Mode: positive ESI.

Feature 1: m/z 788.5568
79.0543 (1), 81.0700 (3), 83.0857 (3), 85.1014 (18, C6H13+), 86.0965 (52, C5H12N+), 87.0995 (2), 93.0702 (1), 95.0854 (2), 97.1012 (2), 107.0856 (1), 119.0855 (2), 124.9999 (2), 131.0858 (1), 146.9818 (54, C2H5NaO4P+), 184.0734 (42), 185.0768 (9), 186.0785 (2), 401.2470 (1), 455.0488 (1), 583.5110 (10), 605.4907 (43), 729.4833 (100, C41H71NaO7P+ (C3H9N lost)), 788.5560 (48, C44H80NNaO7P+ (precursor))
What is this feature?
Likely formula C44H80NO7P ([M+Na]+, ion C44H80NNaO7P+). Confidence 0.89. Observed at 508 s.

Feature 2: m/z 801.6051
86.0966 (44, C5H12N+), 98.0964 (3), 104.1073 (2), 146.9816 (14, C2H5NaO4P+), 184.0734 (19), 185.0769 (2), 252.2776 (1), 293.2465 (3), 428.2646 (2), 487.5294 (2), 596.5421 (2), 618.5414 (100, C37H73NNaO4+ (C5H14NO4P lost)), 742.5332 (64, C39H78NNaO8P+ (C3H9N lost)), 801.6072 (44, C42H87N2NaO8P+ (precursor))
Identity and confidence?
Likely formula C42H87N2O8P ([M+Na]+, ion C42H87N2NaO8P+). A better scan would help confirm this. Confidence 0.75. Observed at 508 s.

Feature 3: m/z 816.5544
75.0948 (2), 79.0545 (3), 81.0700 (7, C6H9+), 83.0861 (2), 85.1014 (8, C6H13+), 86.0966 (65, C5H12N+), 91.0543 (5, C7H7+), 93.0701 (5, C7H9+), 95.0857 (6, C7H11+), 105.0698 (3), 107.0855 (3), 109.1015 (3), 117.0700 (3), 119.0856 (2), 127.0908 (2), 131.0857 (4, C10H11+), 145.1008 (2), 146.9818 (100, C2H5NaO4P+), 168.0781 (4), 179.0097 (2), 184.0735 (31), 196.1300 (2), 196.9729 (2), 264.2293 (2), 274.7000 (2), 327.2896 (7, C20H39O3+), 487.2258 (4), 552.5325 (2), 611.5093 (6), 633.4852 (95), 757.4819 (55, C42H71NaO8P+ (C3H9N lost)), 816.5502 (43, C45H80NNaO8P+ (precursor))
Which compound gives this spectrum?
Likely formula C45H80NO8P ([M+Na]+, ion C45H80NNaO8P+). Class: Glycerophospholipids. A better scan would help confirm this. Confidence 0.82. Observed at 509 s.

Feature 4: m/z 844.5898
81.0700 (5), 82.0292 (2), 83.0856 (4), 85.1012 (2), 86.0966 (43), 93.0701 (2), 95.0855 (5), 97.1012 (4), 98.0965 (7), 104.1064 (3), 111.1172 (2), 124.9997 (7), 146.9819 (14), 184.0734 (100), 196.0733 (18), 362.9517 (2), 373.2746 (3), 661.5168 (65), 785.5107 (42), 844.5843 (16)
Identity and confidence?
Small ions: 98.0965 C6H12N+, 86.0966 C5H12N+. Observed at 510 s.

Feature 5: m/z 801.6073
83.0853 (2), 86.0965 (45, C5H12N+), 93.8560 (2), 98.0963 (2), 104.1069 (3), 146.9820 (13, C2H5NaO4P+), 184.0733 (21), 217.2209 (2), 293.2441 (3), 307.2613 (4), 389.0983 (2), 596.5428 (2), 618.5424 (100), 685.0351 (2), 742.5331 (66, C39H78NNaO8P+ (C3H9N lost)), 801.6071 (43, C42H87N2NaO8P+ (precursor))
What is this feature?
Likely formula C42H87N2O8P ([M+Na]+, ion C42H87N2NaO8P+). Confidence 0.84. Observed at 510 s.

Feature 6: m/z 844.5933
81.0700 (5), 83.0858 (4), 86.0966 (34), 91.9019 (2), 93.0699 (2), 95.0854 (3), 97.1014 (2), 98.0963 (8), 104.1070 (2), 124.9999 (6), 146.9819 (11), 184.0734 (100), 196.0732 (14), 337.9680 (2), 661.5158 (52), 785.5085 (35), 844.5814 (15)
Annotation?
Small ions: 98.0963 C6H12N+, 86.0966 C5H12N+. Observed at 510 s.

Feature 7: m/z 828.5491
79.0546 (4), 81.0700 (4, C6H9+), 83.0857 (4), 85.1016 (2), 86.0965 (67, C5H12N+), 91.0542 (5, C7H7+), 93.0699 (4, C7H9+), 95.0854 (7, C7H11+), 98.0964 (5, C6H12N+), 104.1075 (2), 107.0856 (2), 109.1013 (4), 117.0698 (3), 119.0854 (4, C9H11+), 121.1015 (2), 123.1167 (3), 124.9999 (4), 131.0853 (5, C10H11+), 133.1010 (2), 146.9818 (87, C2H5NaO4P+), 184.0733 (100), 185.0769 (3), 339.7705 (3), 509.0790 (3), 513.2369 (6, C27H39NaO6P+), 529.0793 (3), 618.5402 (3), 623.5002 (7), 645.4833 (99), 769.4771 (50, C43H71NaO8P+ (C3H9N lost)), 828.5479 (32, C46H80NNaO8P+ (precursor))
Which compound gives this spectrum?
Best ion formula, uncertain: C46H80NNaO8P+. Confidence 0.85. Observed at 511 s.

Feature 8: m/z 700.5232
85.1014 (27, C6H13+), 85.1056 (6), 86.0965 (56, C5H12N+), 109.1013 (4, C8H13+), 146.9817 (60, C2H5NaO4P+), 164.9930 (4), 184.0736 (9), 193.8663 (4), 245.2961 (4), 495.4756 (39, C32H63O3+), 517.4600 (12), 518.6738 (4), 595.7213 (5), 641.4531 (100, C34H67NaO7P+ (C3H9N lost)), 700.5237 (53, C37H76NNaO7P+ (precursor))
What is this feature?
Probably PC O-29:0, C37H76NO7P, as [M+Na]+. Confidence 0.81. Observed at 511 s.

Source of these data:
Organism: Tunicata
Mass spectrometer: Q Exactive
Preparation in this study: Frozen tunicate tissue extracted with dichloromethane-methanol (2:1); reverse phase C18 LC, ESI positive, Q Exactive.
Sample: extract: dichloromethane-methanol (2:1); material: tunicate tissue; method: C18 reverse phase, ESI positive, Q Exactive; strain: Didemnum sp - Orange
Project: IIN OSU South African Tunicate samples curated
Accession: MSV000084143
